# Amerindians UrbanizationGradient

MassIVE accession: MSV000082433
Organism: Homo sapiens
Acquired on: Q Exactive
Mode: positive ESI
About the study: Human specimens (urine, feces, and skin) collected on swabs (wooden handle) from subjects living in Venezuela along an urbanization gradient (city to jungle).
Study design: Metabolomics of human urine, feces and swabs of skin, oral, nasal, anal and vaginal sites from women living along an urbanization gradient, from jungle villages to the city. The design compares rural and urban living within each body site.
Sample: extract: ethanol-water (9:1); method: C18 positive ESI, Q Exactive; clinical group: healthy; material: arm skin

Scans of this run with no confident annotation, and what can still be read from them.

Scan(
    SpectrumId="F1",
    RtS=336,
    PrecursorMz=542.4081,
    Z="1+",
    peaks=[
    (57.0704, 12, "C4H9+"),
    (67.0547, 16, "C5H7+"),
    (69.0703, 17, "C5H9+"),
    (81.0701, 56, "C6H9+"),
    (83.0857, 19, "C6H11+"),
    (93.0700, 23, "C7H9+"),
    (95.0856, 36, "C7H11+"),
    (97.1013, 18, "C7H13+"),
    (99.0441, 21, "C5H7O2+"),
    (101.0599, 16, "C5H9O2+"),
    (107.0856, 19, "C8H11+"),
    (109.1013, 39, "C8H13+"),
    (119.0857, 17, "C9H11+"),
    (121.1013, 26),
    (123.1168, 12, "C9H15+"),
    (125.0962, 12),
    (133.1013, 14),
    (135.1168, 16, "C10H15+"),
    (147.1168, 13, "C11H15+"),
    (149.0963, 25, "C10H13O+"),
    (163.1119, 21, "C11H15O+"),
    (167.1068, 35, "C10H15O2+"),
    (191.1066, 31, "C12H15O2+"),
    (209.1175, 100, "C12H17O3+"),
    (227.1276, 15, "C12H19O4+"),
    (229.1431, 13, "C12H21O4+"),
    (299.2579, 14, "C18H35O3+"),
    (507.3685, 41, "C30H51O6+")
]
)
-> Ion C30H56NO7+, likely [M+NH4]+ of C30H52O7; structure open. This scan alone may not settle the call. (p = 0.70).
Chance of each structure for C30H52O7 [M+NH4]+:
  Cubensic acid, CCC(C)CC(C=C(C)C(O)C(C)C=CC(O)C(C)C=CC(O)C(C)C=C(C)C(O)C(C)C(=O)O)CO 0.08
  C=CC(C=C(O)C(O)C(C)C=CC(O)C(C)CCC(O)C(C)C=C(C)C(O)C(C)C(=O)O)CC(C)CC 0.08
  not listed 0.84

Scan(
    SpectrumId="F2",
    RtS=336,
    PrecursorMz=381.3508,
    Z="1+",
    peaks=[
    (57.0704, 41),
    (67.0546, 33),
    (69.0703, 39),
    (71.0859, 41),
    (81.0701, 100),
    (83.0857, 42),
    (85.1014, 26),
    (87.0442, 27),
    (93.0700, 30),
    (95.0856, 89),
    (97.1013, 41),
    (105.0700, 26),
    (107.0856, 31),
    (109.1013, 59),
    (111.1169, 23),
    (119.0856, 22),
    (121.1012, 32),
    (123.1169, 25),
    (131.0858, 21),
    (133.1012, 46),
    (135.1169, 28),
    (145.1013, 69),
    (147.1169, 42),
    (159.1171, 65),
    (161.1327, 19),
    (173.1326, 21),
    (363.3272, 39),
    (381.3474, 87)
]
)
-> Formula candidates: C28H45+ (91% of fragment height). Under C28H45+: peaks explained: 173.1326 C13H17+, 161.1327 C12H17+, 159.1171 C12H15+, 147.1169 C11H15+, 145.1013 C11H13+, 135.1169 C10H15+, 131.0858 C10H11+, 123.1169 C9H15+, 119.0856 C9H11+, 111.1169 C8H15+, 109.1013 C8H13+, 107.0856 C8H11+, 105.0700 C8H9+, 97.1013 C7H13+, 95.0856 C7H11+, 93.0700 C7H9+, 85.1014 C6H13+, 83.0857 C6H11+, 81.0701 C6H9+, 71.0859 C5H11+, 69.0703 C5H9+, 67.0546 C5H7+, 57.0704 C4H9+.

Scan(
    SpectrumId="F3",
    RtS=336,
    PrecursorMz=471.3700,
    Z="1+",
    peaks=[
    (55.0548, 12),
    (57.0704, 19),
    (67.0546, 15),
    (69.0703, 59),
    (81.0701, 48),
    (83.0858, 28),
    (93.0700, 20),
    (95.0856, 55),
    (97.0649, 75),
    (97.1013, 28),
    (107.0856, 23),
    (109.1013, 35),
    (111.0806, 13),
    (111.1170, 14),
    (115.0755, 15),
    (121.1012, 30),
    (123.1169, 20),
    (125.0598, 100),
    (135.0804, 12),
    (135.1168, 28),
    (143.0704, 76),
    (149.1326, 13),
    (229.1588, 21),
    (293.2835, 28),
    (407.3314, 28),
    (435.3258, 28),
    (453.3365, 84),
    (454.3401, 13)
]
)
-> By mass alone: 149.1326 C11H17+, 135.1168 C10H15+, 123.1169 C9H15+, 115.0755 C6H11O2+, 111.1170 C8H15+, 111.0806 C7H11O+, 109.1013 C8H13+, 107.0856 C8H11+, 97.1013 C7H13+, 97.0649 C6H9O+, 95.0856 C7H11+, 93.0700 C7H9+, 83.0858 C6H11+, 81.0701 C6H9+, 69.0703 C5H9+, 67.0546 C5H7+, 57.0704 C4H9+, 55.0548 C4H7+.

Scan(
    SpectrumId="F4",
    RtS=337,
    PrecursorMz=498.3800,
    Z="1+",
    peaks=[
    (57.0704, 23, "C4H9+"),
    (67.0546, 22, "C5H7+"),
    (69.0702, 30, "C5H9+"),
    (81.0701, 72, "C6H9+"),
    (83.0857, 30, "C6H11+"),
    (85.0650, 29, "C5H9O+"),
    (87.0442, 100, "C4H7O2+"),
    (93.0700, 30, "C7H9+"),
    (95.0491, 27, "C6H7O+"),
    (95.0856, 73, "C7H11+"),
    (97.1013, 28, "C7H13+"),
    (99.0441, 87, "C5H7O2+"),
    (101.0598, 24, "C5H9O2+"),
    (107.0856, 36, "C8H11+"),
    (109.1013, 47, "C8H13+"),
    (119.0856, 26, "C9H11+"),
    (121.1013, 41),
    (123.1167, 27, "C9H15+"),
    (133.1012, 48),
    (135.1168, 28, "C10H15+"),
    (147.1170, 24, "C11H15+"),
    (175.1118, 28, "C12H15O+"),
    (193.1226, 38, "C12H17O2+"),
    (211.1331, 45, "C12H19O3+"),
    (217.1955, 28, "C16H25+"),
    (235.2059, 45, "C16H27O+"),
    (253.2163, 35, "C16H29O2+"),
    (271.2265, 30, "C16H31O3+")
]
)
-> Ion formula probably C28H52NO6+. Another ion of the same compound would help confirm this. (p = 0.54)

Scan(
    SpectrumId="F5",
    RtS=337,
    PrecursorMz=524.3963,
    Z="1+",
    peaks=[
    (67.0546, 13, "C5H7+"),
    (69.0702, 12, "C5H9+"),
    (81.0701, 30, "C6H9+"),
    (83.0857, 11, "C6H11+"),
    (85.0650, 10, "C5H9O+"),
    (93.0700, 14, "C7H9+"),
    (95.0856, 35, "C7H11+"),
    (99.0441, 25, "C5H7O2+"),
    (101.0597, 11, "C5H9O2+"),
    (107.0856, 14, "C8H11+"),
    (109.1012, 26, "C8H13+"),
    (113.0597, 8, "C6H9O2+"),
    (119.0855, 8, "C9H11+"),
    (121.1012, 16),
    (123.1168, 12, "C9H15+"),
    (133.1012, 16),
    (135.1168, 12, "C10H15+"),
    (147.1169, 10, "C11H15+"),
    (153.1275, 10, "C10H17O+"),
    (169.1225, 16, "C10H17O2+"),
    (175.1120, 10, "C12H15O+"),
    (183.1381, 60, "C11H19O2+"),
    (193.1225, 15, "C12H17O2+"),
    (211.1327, 13, "C12H19O3+"),
    (251.2370, 14, "C17H31O+"),
    (261.2215, 8, "C18H29O+"),
    (279.2316, 100, "C18H31O2+"),
    (297.2418, 17, "C18H33O3+")
]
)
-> Ion formula probably C30H54NO6+. Another ion of the same compound would help confirm this. (p = 0.61)

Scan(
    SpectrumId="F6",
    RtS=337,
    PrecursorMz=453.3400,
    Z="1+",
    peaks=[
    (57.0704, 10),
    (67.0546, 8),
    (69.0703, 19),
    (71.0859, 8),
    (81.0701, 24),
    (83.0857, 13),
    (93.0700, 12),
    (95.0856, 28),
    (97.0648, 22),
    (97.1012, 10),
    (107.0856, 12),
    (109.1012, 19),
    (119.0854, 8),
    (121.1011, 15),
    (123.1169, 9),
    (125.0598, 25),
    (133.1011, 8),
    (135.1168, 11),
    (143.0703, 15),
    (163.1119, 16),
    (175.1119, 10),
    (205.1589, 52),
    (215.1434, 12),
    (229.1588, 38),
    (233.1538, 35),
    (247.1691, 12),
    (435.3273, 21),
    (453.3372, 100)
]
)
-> Formula candidates: C27H49O3S+ (100% of fragment height). Under C27H49O3S+: peaks explained: 435.3273 C27H47O2S+, 247.1691 C16H23O2+, 233.1538 C15H21O2+, 229.1588 C16H21O+, 215.1434 C15H19O+, 205.1589 C14H21O+, 175.1119 C12H15O+, 163.1119 C11H15O+, 143.0703 C7H11O3+, 135.1168 C10H15+, 125.0598 C7H9O2+, 123.1169 C9H15+, 119.0854 C9H11+, 109.1012 C8H13+, 107.0856 C8H11+, 97.1012 C7H13+, 97.0648 C6H9O+, 95.0856 C7H11+, 93.0700 C7H9+, 83.0857 C6H11+, 81.0701 C6H9+, 71.0859 C5H11+, 69.0703 C5H9+, 67.0546 C5H7+, 57.0704 C4H9+.

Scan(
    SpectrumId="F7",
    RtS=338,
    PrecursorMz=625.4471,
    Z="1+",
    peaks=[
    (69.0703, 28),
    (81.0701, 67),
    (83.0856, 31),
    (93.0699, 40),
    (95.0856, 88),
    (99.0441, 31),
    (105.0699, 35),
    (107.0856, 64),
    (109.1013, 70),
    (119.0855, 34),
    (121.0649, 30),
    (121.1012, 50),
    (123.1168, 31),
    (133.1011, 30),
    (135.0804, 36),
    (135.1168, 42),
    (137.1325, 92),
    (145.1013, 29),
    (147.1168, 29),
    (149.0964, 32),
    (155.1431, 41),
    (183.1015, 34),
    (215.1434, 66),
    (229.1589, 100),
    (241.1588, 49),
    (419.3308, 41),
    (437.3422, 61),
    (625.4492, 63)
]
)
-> Formula candidates: C39H61O6+ (100% of fragment height). Top candidate: [M+H]+ of C39H60O6. Under C39H61O6+: main product ions: 437.3422 C30H45O2+, 419.3308 C30H43O+, 241.1588 C17H21O+, 229.1589 C16H21O+, 215.1434 C15H19O+, 183.1015 C10H15O3+, 155.1431 C10H19O+, 149.0964 C10H13O+, 147.1168 C11H15+, 145.1013 C11H13+, 137.1325 C10H17+, 135.1168 C10H15+, 123.1168 C9H15+, 121.0649 C8H9O+, 119.0855 C9H11+, 109.1013 C8H13+, 107.0856 C8H11+, 105.0699 C8H9+, 99.0441 C5H7O2+, 95.0856 C7H11+, 93.0699 C7H9+, 83.0856 C6H11+, 81.0701 C6H9+, 69.0703 C5H9+.

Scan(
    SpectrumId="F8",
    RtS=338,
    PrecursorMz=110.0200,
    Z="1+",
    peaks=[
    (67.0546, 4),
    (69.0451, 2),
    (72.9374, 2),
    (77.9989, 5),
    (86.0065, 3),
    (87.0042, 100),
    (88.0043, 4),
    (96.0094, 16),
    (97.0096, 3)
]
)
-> Reads as magnesium adduct ion (MgC2H4N3O+). This scan alone may not settle the call. (p = 0.90)

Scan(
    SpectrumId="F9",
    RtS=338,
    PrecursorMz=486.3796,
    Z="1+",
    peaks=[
    (57.0704, 35, "C4H9+"),
    (67.0546, 22, "C5H7+"),
    (69.0702, 66, "C5H9+"),
    (71.0859, 24, "C5H11+"),
    (81.0701, 61, "C6H9+"),
    (83.0857, 64, "C6H11+"),
    (93.0700, 25, "C7H9+"),
    (95.0492, 19, "C6H7O+"),
    (95.0856, 70, "C7H11+"),
    (97.0649, 36, "C6H9O+"),
    (97.1013, 71, "C7H13+"),
    (107.0856, 21, "C8H11+"),
    (109.1012, 46, "C8H13+"),
    (111.0805, 21, "C7H11O+"),
    (111.1169, 42, "C8H15+"),
    (121.1012, 22),
    (123.1169, 28, "C9H15+"),
    (125.0598, 42, "C7H9O2+"),
    (135.1168, 25, "C10H15+"),
    (137.1325, 17, "C10H17+"),
    (143.0703, 18, "C7H11O3+"),
    (147.1168, 17, "C11H15+"),
    (153.0911, 22, "C9H13O2+"),
    (273.2575, 18),
    (291.2678, 42, "C20H35O+"),
    (309.2786, 21, "C20H37O2+"),
    (327.2892, 100, "C20H39O3+"),
    (451.3420, 68, "C27H47O5+")
]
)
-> Ion formula probably C27H52NO6+. (p = 0.59)

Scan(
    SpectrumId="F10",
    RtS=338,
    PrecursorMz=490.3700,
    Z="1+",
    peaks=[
    (55.0547, 12, "C4H7+"),
    (57.0704, 31, "C4H9+"),
    (67.0546, 21, "C5H7+"),
    (69.0702, 26, "C5H9+"),
    (71.0859, 25, "C5H11+"),
    (81.0701, 40, "C6H9+"),
    (83.0857, 28, "C6H11+"),
    (85.1014, 15, "C6H13+"),
    (93.0700, 18, "C7H9+"),
    (95.0856, 43, "C7H11+"),
    (97.0649, 38, "C6H9O+"),
    (97.1013, 50, "C7H13+"),
    (107.0856, 26, "C8H11+"),
    (109.0649, 17, "C7H9O+"),
    (109.1013, 34, "C8H13+"),
    (121.1012, 18),
    (123.0806, 12),
    (123.1171, 13, "C9H15+"),
    (125.0962, 66),
    (135.0806, 13),
    (135.1168, 12, "C10H15+"),
    (189.1122, 53, "C9H17O4+"),
    (227.1279, 100, "C12H19O4+"),
    (245.1383, 49, "C12H21O5+"),
    (285.2420, 75, "C17H33O3+"),
    (313.2730, 13, "C19H37O3+"),
    (447.3469, 12),
    (455.3372, 92, "C26H47O6+")
]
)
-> Ion formula probably C26H52NO7+.

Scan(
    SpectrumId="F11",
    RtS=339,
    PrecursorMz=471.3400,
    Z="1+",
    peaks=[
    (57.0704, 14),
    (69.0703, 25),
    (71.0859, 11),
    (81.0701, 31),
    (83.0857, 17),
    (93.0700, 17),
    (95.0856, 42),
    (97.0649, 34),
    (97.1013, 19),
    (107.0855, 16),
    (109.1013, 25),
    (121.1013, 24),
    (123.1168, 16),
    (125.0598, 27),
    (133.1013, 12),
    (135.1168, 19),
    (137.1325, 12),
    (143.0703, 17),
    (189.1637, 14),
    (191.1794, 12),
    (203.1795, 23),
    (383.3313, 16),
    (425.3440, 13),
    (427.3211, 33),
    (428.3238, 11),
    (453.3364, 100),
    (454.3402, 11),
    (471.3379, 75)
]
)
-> By mass alone: 137.1325 C10H17+, 135.1168 C10H15+, 123.1168 C9H15+, 109.1013 C8H13+, 107.0855 C8H11+, 97.1013 C7H13+, 97.0649 C6H9O+, 95.0856 C7H11+, 93.0700 C7H9+, 83.0857 C6H11+, 81.0701 C6H9+, 71.0859 C5H11+, 69.0703 C5H9+, 57.0704 C4H9+.

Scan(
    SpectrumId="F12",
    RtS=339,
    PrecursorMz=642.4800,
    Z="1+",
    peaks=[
    (57.0704, 31, "C4H9+"),
    (69.0702, 11, "C5H9+"),
    (71.0859, 28, "C5H11+"),
    (73.0287, 100, "C3H5O2+"),
    (81.0701, 16, "C6H9+"),
    (83.0857, 9, "C6H11+"),
    (85.1013, 19, "C6H13+"),
    (87.0441, 10, "C4H7O2+"),
    (89.0598, 58, "C4H9O2+"),
    (93.0700, 11, "C7H9+"),
    (95.0856, 17, "C7H11+"),
    (97.1012, 10, "C7H13+"),
    (99.0442, 9, "C5H7O2+"),
    (107.0856, 11, "C8H11+"),
    (109.0649, 8, "C7H9O+"),
    (109.1013, 12, "C8H13+"),
    (111.0805, 14, "C7H11O+"),
    (119.0854, 8, "C9H11+"),
    (121.1013, 8),
    (123.0805, 7),
    (125.0961, 10),
    (133.0859, 36),
    (133.1008, 8),
    (135.1169, 9, "C10H15+"),
    (149.0962, 7, "C10H13O+"),
    (151.1117, 8, "C10H15O+"),
    (177.1122, 10, "C8H17O4+"),
    (205.1065, 7, "C9H17O5+")
]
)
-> Ion C32H68NO11+, likely [M+NH4]+ of C32H64O11; structure open. This scan alone may not settle the call. (p = 0.85).
Chance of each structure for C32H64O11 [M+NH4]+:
  CCCCCCCCCCCCCOCCOCCOCCOCCOCCOCCOCCOCCOCCOC=O (in silico) 0.12
  CCCCCCCCCCCCCOCCOCCOCCOCCOCCOCCOCCOCCOCCC(=O)O 0.04
  not listed 0.84

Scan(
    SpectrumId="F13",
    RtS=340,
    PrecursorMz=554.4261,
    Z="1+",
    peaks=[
    (57.0704, 40, "C4H9+"),
    (69.0703, 8, "C5H9+"),
    (71.0859, 39, "C5H11+"),
    (73.0287, 97, "C3H5O2+"),
    (81.0701, 14, "C6H9+"),
    (83.0857, 7, "C6H11+"),
    (85.1013, 29, "C6H13+"),
    (87.0441, 6, "C4H7O2+"),
    (89.0598, 100, "C4H9O2+"),
    (93.0700, 9, "C7H9+"),
    (95.0492, 6, "C6H7O+"),
    (95.0857, 10, "C7H11+"),
    (97.1013, 6, "C7H13+"),
    (99.0442, 9, "C5H7O2+"),
    (107.0856, 7, "C8H11+"),
    (109.0648, 6, "C7H9O+"),
    (109.1013, 8, "C8H13+"),
    (119.0856, 6, "C9H11+"),
    (121.1012, 6),
    (133.0860, 66),
    (135.1168, 5, "C10H15+"),
    (163.1119, 5, "C11H15O+"),
    (177.1125, 20, "C8H17O4+"),
    (205.1067, 5, "C9H17O5+"),
    (209.1176, 7, "C12H17O3+"),
    (327.2011, 25, "C14H31O8+"),
    (447.3480, 7),
    (554.4319, 7, "C28H60NO9+ (precursor)")
]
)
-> Ion C28H60NO9+, likely [M+NH4]+ of C28H56O9; structure open. This scan alone may not settle the call. (p = 0.91).
Chance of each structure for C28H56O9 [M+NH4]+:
  CCCCCCCCCCCCCC(=O)OCCOCCOCCOCCOCCOCCOCCO 0.23
  not listed 0.77

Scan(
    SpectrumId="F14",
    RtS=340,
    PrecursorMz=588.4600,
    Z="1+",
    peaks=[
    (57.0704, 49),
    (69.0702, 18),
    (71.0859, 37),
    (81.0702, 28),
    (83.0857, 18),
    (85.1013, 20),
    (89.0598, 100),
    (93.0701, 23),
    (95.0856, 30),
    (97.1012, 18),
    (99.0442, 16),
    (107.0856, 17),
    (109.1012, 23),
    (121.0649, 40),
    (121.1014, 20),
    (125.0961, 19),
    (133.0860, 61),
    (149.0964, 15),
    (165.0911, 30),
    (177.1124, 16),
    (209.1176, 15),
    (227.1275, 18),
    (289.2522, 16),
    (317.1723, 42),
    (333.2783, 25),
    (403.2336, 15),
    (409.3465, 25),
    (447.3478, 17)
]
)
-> By mass alone: 149.0964 C10H13O+, 109.1012 C8H13+, 107.0856 C8H11+, 99.0442 C5H7O2+, 97.1012 C7H13+, 95.0856 C7H11+, 93.0701 C7H9+, 89.0598 C4H9O2+, 85.1013 C6H13+, 83.0857 C6H11+, 81.0702 C6H9+, 71.0859 C5H11+, 69.0702 C5H9+, 57.0704 C4H9+. Commonly read as 89.0598 (polyethylene glycol unit), though other structures fit.

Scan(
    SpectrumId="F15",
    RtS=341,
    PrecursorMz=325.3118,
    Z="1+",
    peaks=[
    (55.0548, 26, "C4H7+"),
    (57.0704, 79, "C4H9+"),
    (67.0547, 36, "C5H7+"),
    (69.0703, 63, "C5H9+"),
    (71.0859, 68, "C5H11+"),
    (81.0701, 100, "C6H9+"),
    (83.0857, 56, "C6H11+"),
    (85.1014, 44, "C6H13+"),
    (87.0442, 20, "C4H7O2+"),
    (93.0701, 23, "C7H9+"),
    (95.0856, 96, "C7H11+"),
    (97.0649, 24, "C6H9O+"),
    (97.1013, 56, "C7H13+"),
    (107.0857, 31, "C8H11+"),
    (109.1013, 56, "C8H13+"),
    (111.1169, 23, "C8H15+"),
    (121.1012, 40),
    (123.1168, 32, "C9H15+"),
    (125.0962, 16),
    (135.1169, 44, "C10H15+"),
    (137.1326, 17, "C10H17+"),
    (139.1117, 17, "C9H15O+"),
    (149.1326, 26, "C11H17+"),
    (163.1485, 28, "C12H19+"),
    (177.1637, 16, "C13H21+"),
    (245.2270, 16, "C18H29+"),
    (289.2887, 18, "C21H37+"),
    (307.2625, 21)
]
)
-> Probably FA 21:1, C21H40O2, as [M+H]+. (p = 0.80)

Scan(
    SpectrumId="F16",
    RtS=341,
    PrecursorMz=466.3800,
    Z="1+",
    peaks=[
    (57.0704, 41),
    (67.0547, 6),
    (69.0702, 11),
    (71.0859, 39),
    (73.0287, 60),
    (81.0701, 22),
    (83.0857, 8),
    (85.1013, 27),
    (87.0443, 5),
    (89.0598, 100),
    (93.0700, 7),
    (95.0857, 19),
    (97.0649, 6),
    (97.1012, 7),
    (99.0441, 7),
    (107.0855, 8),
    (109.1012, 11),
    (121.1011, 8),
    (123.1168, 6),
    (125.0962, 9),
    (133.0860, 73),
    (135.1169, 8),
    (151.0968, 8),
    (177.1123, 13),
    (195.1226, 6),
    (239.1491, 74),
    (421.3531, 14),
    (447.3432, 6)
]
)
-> By mass alone: 135.1169 C10H15+, 123.1168 C9H15+, 109.1012 C8H13+, 107.0855 C8H11+, 97.1012 C7H13+, 97.0649 C6H9O+, 95.0857 C7H11+, 93.0700 C7H9+, 89.0598 C4H9O2+, 87.0443 C4H7O2+, 85.1013 C6H13+, 83.0857 C6H11+, 81.0701 C6H9+, 73.0287 C3H5O2+, 71.0859 C5H11+, 69.0702 C5H9+, 67.0547 C5H7+, 57.0704 C4H9+. Commonly read as 89.0598 (polyethylene glycol unit), though other structures fit.

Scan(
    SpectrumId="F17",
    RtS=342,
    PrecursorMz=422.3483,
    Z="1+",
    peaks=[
    (55.0548, 6, "C4H7+"),
    (57.0704, 53, "C4H9+"),
    (69.0702, 22, "C5H9+"),
    (71.0859, 55, "C5H11+"),
    (73.0287, 72, "C3H5O2+"),
    (81.0701, 13, "C6H9+"),
    (83.0857, 22, "C6H11+"),
    (85.1013, 35, "C6H13+"),
    (87.0442, 14, "C4H7O2+"),
    (89.0598, 81),
    (93.0699, 6, "C7H9+"),
    (95.0857, 14, "C7H11+"),
    (97.1013, 26, "C7H13+"),
    (99.1169, 5, "C7H15+"),
    (107.0704, 9, "C4H11O3+"),
    (109.1012, 8, "C8H13+"),
    (111.1169, 15, "C8H15+"),
    (121.1011, 7),
    (133.0860, 47),
    (135.1170, 5, "C10H15+"),
    (151.0967, 9, "C6H15O4+"),
    (163.0968, 7, "C7H15O4+"),
    (177.1124, 10),
    (195.1228, 100, "C8H19O5+"),
    (205.1071, 7, "C9H17O5+"),
    (223.1181, 17, "C9H19O6+"),
    (377.3264, 14, "C21H45O5+"),
    (387.3285, 5)
]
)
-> Ion C22H48NO6+, likely [M+NH4]+ of C22H44O6; structure open. This scan alone may not settle the call. (p = 0.87).
Chance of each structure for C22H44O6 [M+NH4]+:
  CCCCCCCCCCCCCOCCOCCOCCOCCOC=O (in silico) 0.16
  not listed 0.84

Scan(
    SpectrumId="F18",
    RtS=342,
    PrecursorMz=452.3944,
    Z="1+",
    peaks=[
    (57.0704, 22, "C4H9+"),
    (67.0547, 7, "C5H7+"),
    (69.0702, 11, "C5H9+"),
    (71.0859, 22, "C5H11+"),
    (81.0701, 18, "C6H9+"),
    (83.0857, 12, "C6H11+"),
    (85.1014, 16, "C6H13+"),
    (87.0442, 4, "C4H7O2+"),
    (89.0598, 100),
    (93.0700, 7, "C7H9+"),
    (95.0856, 17, "C7H11+"),
    (97.0650, 5, "C6H9O+"),
    (97.1013, 9, "C7H13+"),
    (107.0855, 7, "C8H11+"),
    (109.1012, 13, "C8H13+"),
    (111.0807, 4),
    (111.1170, 6, "C8H15+"),
    (119.0856, 4, "C9H11+"),
    (121.1012, 10),
    (123.1167, 6, "C9H15+"),
    (125.0598, 4, "C7H9O2+"),
    (133.0860, 65),
    (135.1167, 8, "C10H15+"),
    (151.0968, 6, "C6H15O4+"),
    (177.1124, 9),
    (239.1491, 48, "C10H23O6+"),
    (435.3749, 8),
    (447.3468, 6)
]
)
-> Tentatively CCCCCCCCCCCCCCOCCOCCOCCOCCOCCO or a related isomer (C24H50O6, [M+NH4]+). Class: Organooxygen compounds. (p = 0.52).
Chance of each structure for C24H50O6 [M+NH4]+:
  CCCCCCCCCCCCCCOCCOCCOCCOCCOCCO 0.52
  not listed 0.48

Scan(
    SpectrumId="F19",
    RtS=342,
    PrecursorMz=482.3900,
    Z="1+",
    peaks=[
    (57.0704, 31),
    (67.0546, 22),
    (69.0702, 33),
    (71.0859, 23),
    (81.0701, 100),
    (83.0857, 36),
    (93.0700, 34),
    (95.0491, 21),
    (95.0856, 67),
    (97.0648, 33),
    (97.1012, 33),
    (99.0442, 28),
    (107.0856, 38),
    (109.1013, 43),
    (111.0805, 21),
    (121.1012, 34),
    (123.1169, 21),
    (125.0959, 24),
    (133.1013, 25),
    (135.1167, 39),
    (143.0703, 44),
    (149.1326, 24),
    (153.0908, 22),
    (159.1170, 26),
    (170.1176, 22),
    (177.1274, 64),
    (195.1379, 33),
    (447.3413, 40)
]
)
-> By mass alone: 159.1170 C12H15+, 149.1326 C11H17+, 135.1167 C10H15+, 123.1169 C9H15+, 109.1013 C8H13+, 107.0856 C8H11+, 99.0442 C5H7O2+, 97.1012 C7H13+, 95.0856 C7H11+, 93.0700 C7H9+, 83.0857 C6H11+, 81.0701 C6H9+, 71.0859 C5H11+, 69.0702 C5H9+, 67.0546 C5H7+, 57.0704 C4H9+.
